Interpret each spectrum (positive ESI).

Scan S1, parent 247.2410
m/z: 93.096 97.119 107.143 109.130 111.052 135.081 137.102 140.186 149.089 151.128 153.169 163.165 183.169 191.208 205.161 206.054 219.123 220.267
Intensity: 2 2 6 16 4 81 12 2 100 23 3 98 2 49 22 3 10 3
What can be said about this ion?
The ion is C18H31+. A better scan would help confirm this. Much of the strong signal is not assigned to this ion. RT = 1902 s

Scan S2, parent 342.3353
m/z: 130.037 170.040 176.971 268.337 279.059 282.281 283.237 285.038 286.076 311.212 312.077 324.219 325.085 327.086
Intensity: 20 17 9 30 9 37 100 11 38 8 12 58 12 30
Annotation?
Ion formula probably C21H44NO2+. RT = 1909 s

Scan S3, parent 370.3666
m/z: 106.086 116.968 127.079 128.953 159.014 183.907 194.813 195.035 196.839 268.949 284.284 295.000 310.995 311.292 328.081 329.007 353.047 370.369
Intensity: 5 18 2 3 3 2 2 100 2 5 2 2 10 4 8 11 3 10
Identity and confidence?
Ion formula probably C23H48NO2+. A better scan would help confirm this. Much of the strong signal is not assigned to this ion. RT = 1915 s

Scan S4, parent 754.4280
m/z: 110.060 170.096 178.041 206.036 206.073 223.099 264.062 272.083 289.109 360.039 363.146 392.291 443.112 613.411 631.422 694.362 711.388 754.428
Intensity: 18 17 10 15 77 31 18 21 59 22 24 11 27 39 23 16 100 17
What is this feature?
Mass differences fit C2H8NO4P to 613.411. Low-mass fragments fit 170.096 C12H12N+, 110.060 C6H8NO+. RT = 1940 s

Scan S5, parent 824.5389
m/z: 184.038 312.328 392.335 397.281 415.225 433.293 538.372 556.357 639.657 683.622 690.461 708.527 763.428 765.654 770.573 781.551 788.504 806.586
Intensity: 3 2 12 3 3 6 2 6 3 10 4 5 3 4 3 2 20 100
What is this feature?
The ion is C45H79NO10P+. A better scan would help confirm this. Much of the strong signal is not assigned to this ion. RT = 1942 s

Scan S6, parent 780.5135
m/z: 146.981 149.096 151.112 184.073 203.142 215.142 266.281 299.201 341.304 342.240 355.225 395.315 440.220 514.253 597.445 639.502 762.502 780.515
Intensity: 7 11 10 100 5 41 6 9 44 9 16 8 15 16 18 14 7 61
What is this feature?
Ion formula probably C43H75NO9P+. RT = 1944 s.
Peak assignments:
149.096 C10H13O+
151.112 C10H15O+
184.073 C5H15NO4P+
203.142 C14H19O+
215.142 C15H19O+
299.201 C20H27O2+
341.304 C21H41O3+
395.315 C24H43O4+
440.220 C22H35NO6P+
514.253 C25H41NO8P+
762.502 C43H73NO8P+ (loss of H2O)
780.515 C43H75NO9P+ (precursor)

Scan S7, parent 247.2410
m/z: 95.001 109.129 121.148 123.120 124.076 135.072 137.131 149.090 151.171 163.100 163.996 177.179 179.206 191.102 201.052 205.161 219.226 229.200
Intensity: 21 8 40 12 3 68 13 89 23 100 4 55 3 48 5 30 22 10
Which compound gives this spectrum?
The ion is C18H31+. A better scan would help confirm this. Much of the strong signal is not assigned to this ion. RT = 1966 s

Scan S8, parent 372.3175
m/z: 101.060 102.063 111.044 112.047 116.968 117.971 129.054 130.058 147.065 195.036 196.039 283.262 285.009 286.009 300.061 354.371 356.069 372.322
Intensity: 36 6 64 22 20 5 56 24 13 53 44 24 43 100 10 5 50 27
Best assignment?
Ion formula probably C22H43O4+. What was isolated is the M+1 isotope of that ion. RT = 1968 s

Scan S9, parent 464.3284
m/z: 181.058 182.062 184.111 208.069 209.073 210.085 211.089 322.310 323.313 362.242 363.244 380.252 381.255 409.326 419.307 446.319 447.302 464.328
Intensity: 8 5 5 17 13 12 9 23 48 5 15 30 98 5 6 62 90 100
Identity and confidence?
Mass differences fit NH3 to 447.302, H2O to 446.319. RT = 1977 s

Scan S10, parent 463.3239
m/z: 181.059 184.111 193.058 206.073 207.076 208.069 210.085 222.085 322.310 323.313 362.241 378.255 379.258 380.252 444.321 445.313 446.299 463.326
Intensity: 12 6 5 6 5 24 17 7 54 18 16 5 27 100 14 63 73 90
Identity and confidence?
Mass differences fit NH3 to 446.299. Formula candidates: C23H44N4NaO4+ (score 0.32, explains 88%). RT = 1982 s

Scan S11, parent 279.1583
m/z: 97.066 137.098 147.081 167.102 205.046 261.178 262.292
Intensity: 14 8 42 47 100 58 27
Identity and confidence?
The ion is C16H23O4+. A better scan would help confirm this. RT = 1992 s

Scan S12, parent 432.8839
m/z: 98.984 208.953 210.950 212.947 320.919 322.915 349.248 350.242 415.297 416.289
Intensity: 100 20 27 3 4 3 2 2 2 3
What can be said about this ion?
Likely inorganic or metal-containing ion. RT = 1992 s

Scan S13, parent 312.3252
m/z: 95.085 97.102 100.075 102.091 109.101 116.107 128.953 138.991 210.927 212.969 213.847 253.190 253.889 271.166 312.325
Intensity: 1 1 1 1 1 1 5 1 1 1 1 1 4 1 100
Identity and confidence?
Low-mass fragments fit 116.107 C6H14NO+, 109.101 C8H13+, 102.091 C5H12NO+, 100.075 C5H10NO+, 95.085 C7H11+. RT = 1993 s

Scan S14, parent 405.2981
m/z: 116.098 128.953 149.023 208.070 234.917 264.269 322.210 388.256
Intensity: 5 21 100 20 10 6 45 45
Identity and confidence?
Ion formula probably C25H41O4+. RT = 2001 s

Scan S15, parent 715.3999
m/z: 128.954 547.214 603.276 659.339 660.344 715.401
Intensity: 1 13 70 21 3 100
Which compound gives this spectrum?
Mass differences fit C4H8 to 659.339. Formula candidates: C38H60NaO11+ (score 0.40, explains 96%). RT = 2010 s

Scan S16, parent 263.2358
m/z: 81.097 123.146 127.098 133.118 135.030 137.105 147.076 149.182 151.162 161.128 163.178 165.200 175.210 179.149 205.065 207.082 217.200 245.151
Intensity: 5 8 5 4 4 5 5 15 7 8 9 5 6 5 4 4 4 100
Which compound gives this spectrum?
The ion is C18H31O+. A better scan would help confirm this. Much of the strong signal is not assigned to this ion. RT = 2012 s

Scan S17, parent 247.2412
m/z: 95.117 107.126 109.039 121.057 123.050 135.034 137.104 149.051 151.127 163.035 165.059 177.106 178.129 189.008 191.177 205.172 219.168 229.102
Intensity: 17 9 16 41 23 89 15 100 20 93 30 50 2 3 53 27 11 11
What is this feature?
The ion is C18H31+. A better scan would help confirm this. Much of the strong signal is not assigned to this ion. RT = 2026 s

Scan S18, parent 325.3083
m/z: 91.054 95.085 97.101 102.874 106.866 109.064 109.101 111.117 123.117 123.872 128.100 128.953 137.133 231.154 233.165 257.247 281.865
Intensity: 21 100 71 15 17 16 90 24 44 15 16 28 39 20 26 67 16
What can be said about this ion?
Ion formula probably C21H41O2+. RT = 2027 s.
Peak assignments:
91.054 C7H7+
95.085 C7H11+
97.101 C7H13+
109.064 C7H9O+
109.101 C8H13+
111.117 C8H15+
123.117 C9H15+
137.133 C10H17+
257.247 C16H33O2+ (loss of C5H8)

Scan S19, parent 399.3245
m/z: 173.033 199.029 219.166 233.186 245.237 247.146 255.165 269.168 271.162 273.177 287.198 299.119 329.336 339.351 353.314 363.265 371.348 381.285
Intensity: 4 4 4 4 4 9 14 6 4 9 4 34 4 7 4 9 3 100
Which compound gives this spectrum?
Ion formula probably C27H43O2+. A better scan would help confirm this. Much of the strong signal is not assigned to this ion. RT = 2047 s

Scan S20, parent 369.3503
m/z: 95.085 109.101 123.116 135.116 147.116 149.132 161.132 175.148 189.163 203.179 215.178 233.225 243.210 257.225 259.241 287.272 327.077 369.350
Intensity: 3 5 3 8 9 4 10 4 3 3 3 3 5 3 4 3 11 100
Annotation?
The ion is C27H45+. RT = 2054 s.
Peak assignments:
95.085 C7H11+
109.101 C8H13+
123.116 C9H15+
135.116 C10H15+
147.116 C11H15+
149.132 C11H17+
161.132 C12H17+
175.148 C13H19+
189.163 C14H21+
203.179 C15H23+
215.178 C16H23+
233.225 C17H29+
243.210 C18H27+
257.225 C19H29+
259.241 C19H31+
287.272 C21H35+ (loss of C6H10)
369.350 C27H45+ (precursor)

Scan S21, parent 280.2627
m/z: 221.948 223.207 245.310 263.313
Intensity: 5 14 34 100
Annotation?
Ion formula probably C18H34NO+. Much of the strong signal is not assigned to this ion. RT = 2057 s

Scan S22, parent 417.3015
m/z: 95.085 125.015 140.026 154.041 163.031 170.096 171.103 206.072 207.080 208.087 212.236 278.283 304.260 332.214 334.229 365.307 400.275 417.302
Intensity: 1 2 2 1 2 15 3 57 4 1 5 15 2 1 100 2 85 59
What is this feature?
Mass differences fit NH3 to 400.275. Low-mass fragments fit 170.096 C12H12N+. Formula candidates: C26H42ClN2+ (score 0.47, explains 97%). RT = 2058 s

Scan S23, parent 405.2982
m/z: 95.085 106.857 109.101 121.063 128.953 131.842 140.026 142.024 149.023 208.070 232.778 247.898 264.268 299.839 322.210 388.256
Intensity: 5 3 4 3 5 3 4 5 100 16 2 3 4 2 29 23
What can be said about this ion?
Ion formula probably C25H41O4+. RT = 2079 s.
Peak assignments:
95.085 C7H11+
109.101 C8H13+
149.023 C8H5O3+

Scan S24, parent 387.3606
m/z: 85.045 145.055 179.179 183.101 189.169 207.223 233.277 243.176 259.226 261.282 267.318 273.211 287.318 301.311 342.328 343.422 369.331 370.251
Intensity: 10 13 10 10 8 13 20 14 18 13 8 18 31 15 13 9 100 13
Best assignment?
The ion is C27H47O+. A better scan would help confirm this. Much of the strong signal is not assigned to this ion. RT = 2089 s

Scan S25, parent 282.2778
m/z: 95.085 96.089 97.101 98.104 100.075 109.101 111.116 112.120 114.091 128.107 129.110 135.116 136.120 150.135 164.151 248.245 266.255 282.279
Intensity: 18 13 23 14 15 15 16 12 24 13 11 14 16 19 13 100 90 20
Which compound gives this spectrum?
The ion is C18H36NO+. Much of the strong signal is not assigned to this ion. RT = 2090 s

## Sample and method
Source: Mus musculus
Mass spectrometer: LTQ Orbitrap Velos
Sample: method: LC-MS/MS lipidomics, positive mode, C18 150 mm; extract: MPLEx chloroform/methanol, lipid phase; material: brain cortex; treatment: mock (PBS); strain: C57BL/6J; time: 2 days
Project: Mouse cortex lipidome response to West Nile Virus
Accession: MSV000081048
